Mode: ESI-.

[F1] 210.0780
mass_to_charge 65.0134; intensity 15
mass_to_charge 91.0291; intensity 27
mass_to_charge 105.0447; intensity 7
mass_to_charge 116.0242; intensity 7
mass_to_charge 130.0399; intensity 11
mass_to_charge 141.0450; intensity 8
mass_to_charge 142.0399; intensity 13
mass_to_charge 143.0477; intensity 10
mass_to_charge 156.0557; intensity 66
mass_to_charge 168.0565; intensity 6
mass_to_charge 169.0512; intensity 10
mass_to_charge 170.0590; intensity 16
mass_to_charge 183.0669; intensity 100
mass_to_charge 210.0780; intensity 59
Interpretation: Losses from the precursor: HCN to 183.0669. Fragments with one fitting formula: 169.0512 C9H5N4-, 168.0565 C10H6N3-, 156.0557 C9H6N3-, 141.0450 C9H5N2-. tR 10.2 min.

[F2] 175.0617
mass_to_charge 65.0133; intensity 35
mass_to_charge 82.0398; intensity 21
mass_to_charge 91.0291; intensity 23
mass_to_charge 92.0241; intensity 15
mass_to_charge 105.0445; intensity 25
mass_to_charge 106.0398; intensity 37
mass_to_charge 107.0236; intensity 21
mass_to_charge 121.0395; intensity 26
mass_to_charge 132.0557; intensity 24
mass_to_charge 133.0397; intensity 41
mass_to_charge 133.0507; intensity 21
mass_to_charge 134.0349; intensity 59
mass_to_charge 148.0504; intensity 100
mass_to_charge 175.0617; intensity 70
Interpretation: Losses from the precursor: C2H2O to 133.0507. Tentative composition C7H11O5-. Some main peaks are unassigned, so the spectrum may be mixed. tR 10.2 min.

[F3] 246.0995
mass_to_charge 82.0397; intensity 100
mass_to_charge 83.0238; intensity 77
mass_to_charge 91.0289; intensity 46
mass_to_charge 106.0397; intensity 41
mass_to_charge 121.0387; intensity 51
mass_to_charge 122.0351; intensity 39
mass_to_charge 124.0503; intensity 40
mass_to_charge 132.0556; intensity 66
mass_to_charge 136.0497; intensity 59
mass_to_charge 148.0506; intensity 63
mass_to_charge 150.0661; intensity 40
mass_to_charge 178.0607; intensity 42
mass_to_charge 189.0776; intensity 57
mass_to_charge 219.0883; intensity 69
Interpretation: Losses from the precursor: HCN to 219.0883. Tentative composition C11H12N5O2-. This ion alone may not settle the call. Confidence 0.75. tR 10.2 min.

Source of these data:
Species: Homo sapiens
MS platform: Thermo Q Exactive HF hybrid Orbitrap
Study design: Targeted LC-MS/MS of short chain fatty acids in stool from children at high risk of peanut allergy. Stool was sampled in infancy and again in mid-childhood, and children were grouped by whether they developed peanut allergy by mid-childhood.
This injection: material: stool; method: reversed phase C18, negative mode, targeted PRM, derivatized SCFA; time: mid-childhood; clinical group: peanut allergy; chromatography: Reversed phase; Acquity BEH C18 (150 x 2mm, 1.7um)
Title: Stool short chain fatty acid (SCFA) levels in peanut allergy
